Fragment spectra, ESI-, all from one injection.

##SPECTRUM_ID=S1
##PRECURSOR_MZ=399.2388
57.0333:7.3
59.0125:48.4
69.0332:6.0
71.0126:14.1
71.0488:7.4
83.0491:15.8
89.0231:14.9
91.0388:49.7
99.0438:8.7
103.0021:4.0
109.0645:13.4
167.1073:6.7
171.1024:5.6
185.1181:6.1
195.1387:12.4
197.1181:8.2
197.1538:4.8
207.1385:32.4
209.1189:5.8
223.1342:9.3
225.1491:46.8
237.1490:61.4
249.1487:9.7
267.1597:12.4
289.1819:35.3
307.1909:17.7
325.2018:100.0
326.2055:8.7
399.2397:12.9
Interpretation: Ion formula C21H35O7-; adduct and structure open. Energy setting: 27.5.

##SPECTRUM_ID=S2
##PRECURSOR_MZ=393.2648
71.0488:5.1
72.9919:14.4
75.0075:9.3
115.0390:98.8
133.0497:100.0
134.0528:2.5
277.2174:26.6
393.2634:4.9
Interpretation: Ion formula probably C23H37O5-. Energy setting: 27.5.

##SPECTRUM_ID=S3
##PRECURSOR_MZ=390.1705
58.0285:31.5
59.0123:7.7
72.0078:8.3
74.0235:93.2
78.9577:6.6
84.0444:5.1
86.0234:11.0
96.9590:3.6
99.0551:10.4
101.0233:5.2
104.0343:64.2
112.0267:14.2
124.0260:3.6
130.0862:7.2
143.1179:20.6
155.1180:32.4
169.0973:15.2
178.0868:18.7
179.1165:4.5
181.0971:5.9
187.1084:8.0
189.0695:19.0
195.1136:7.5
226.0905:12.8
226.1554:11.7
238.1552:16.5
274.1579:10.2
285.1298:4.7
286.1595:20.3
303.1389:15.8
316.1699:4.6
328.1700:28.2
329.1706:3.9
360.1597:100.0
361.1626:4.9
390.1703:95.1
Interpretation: Ion formula probably C16H28N3O6S-. Energy setting: 27.5.

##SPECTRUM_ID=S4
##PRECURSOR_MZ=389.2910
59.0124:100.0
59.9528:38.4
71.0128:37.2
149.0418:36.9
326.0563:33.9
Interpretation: Ion formula probably C21H41O6-. Energy setting: 27.5.

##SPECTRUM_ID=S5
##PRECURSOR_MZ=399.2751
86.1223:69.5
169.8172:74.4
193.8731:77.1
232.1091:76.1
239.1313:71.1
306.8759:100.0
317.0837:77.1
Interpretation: Ion formula probably C22H39O6-. Some main peaks are unassigned, so the spectrum may be mixed. Energy setting: 27.5.

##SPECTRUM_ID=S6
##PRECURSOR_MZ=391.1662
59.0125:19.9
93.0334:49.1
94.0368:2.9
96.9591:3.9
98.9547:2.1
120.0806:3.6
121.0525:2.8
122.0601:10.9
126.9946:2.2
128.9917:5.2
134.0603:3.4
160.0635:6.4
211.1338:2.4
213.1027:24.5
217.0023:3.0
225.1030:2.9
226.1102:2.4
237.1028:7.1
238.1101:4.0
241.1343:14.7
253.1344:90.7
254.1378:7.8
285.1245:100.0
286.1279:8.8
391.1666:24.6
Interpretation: Ion formula probably C23H23N2O4-. Energy setting: 27.5.

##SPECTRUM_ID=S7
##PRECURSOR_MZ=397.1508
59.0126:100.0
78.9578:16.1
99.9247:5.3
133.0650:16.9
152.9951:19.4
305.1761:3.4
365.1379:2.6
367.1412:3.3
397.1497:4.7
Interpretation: Ion formula probably C19H25O9-. Energy setting: 27.5.

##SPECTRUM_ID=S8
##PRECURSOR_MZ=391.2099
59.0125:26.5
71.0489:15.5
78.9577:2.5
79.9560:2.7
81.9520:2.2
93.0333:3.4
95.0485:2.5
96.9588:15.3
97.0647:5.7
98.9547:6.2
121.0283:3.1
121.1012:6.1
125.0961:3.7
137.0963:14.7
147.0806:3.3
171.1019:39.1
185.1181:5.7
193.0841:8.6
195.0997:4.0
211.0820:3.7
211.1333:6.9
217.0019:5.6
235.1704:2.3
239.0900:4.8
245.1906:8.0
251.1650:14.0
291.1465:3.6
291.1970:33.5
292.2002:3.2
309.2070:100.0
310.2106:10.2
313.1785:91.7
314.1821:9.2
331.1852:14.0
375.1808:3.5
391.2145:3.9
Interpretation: Reads as metal adduct ion. Energy setting: 27.5.

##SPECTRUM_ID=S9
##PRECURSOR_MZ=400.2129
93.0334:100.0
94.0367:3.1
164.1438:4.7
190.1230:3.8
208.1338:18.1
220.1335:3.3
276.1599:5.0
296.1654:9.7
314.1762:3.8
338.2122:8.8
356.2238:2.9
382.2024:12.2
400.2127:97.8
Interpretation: Precursor loses H2O to 382.2024. Likely formula C23H31NO5 ([M-H]-, ion C23H30NO5-). Energy setting: 27.5.

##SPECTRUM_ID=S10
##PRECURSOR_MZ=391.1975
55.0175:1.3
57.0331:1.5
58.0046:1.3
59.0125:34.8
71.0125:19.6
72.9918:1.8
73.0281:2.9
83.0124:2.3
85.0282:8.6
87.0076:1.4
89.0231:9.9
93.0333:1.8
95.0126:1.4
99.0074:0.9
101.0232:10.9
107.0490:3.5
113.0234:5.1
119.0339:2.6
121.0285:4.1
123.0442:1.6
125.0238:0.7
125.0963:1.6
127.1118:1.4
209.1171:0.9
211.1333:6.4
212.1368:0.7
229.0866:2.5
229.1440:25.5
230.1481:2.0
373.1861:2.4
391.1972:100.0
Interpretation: Candidate ion formulas, none certain: C19H27N4O5- 0.37. Energy setting: 27.5.

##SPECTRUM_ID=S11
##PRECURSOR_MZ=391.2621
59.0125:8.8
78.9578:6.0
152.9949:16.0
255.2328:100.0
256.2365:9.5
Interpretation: Candidate ion formulas, none certain: C20H40O5P- 0.13. Energy setting: 27.5.

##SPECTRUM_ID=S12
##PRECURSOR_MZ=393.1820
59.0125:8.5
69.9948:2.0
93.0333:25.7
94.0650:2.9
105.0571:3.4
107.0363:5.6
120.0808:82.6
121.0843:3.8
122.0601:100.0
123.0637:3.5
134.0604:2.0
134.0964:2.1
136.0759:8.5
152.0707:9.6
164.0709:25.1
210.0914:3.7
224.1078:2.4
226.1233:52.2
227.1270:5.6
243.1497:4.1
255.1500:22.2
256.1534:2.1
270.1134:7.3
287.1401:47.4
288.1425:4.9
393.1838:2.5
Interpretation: Likely formula C23H26N2O4 ([M-H]-, ion C23H25N2O4-). Energy setting: 27.5.

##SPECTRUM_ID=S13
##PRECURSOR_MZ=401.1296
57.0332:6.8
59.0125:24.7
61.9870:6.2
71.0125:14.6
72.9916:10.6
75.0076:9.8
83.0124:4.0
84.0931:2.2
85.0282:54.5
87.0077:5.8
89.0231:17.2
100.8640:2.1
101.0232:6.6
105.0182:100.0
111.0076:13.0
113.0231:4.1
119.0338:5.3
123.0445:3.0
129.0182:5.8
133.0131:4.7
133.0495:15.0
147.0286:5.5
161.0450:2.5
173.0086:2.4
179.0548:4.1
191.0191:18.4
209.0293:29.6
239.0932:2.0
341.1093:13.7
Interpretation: Precursor loses C2H4O2 to 341.1093. Ion formula C14H25O13-; adduct and structure open. Energy setting: 27.5.

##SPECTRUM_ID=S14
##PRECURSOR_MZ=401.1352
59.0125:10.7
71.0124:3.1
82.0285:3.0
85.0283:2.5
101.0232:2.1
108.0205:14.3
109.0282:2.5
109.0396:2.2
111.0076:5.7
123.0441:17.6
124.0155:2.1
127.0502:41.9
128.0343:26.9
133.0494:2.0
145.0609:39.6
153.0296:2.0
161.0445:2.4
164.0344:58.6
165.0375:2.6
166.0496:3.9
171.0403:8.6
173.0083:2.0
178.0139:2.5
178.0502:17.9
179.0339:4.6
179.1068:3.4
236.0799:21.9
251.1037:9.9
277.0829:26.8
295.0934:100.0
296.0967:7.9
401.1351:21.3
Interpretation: Ion formula C20H21N2O7-; adduct and structure open. Energy setting: 27.5.

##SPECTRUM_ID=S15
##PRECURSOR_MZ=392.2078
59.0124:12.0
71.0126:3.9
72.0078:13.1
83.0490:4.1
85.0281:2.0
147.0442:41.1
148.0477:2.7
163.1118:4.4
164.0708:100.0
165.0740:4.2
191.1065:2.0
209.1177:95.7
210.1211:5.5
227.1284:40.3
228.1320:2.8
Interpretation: Ion formula probably C21H30NO6-. Energy setting: 27.5.

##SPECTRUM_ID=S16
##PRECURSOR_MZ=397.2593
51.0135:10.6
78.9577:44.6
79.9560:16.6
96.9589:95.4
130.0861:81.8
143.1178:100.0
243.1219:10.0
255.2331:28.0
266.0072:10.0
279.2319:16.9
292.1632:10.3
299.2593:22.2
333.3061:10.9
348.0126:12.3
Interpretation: Likely formula C22H38O6 ([M-H]-, ion C22H37O6-). Energy setting: 27.5.

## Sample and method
Study organism: Cucurbita moschata
Acquired on: Q Exactive
Project: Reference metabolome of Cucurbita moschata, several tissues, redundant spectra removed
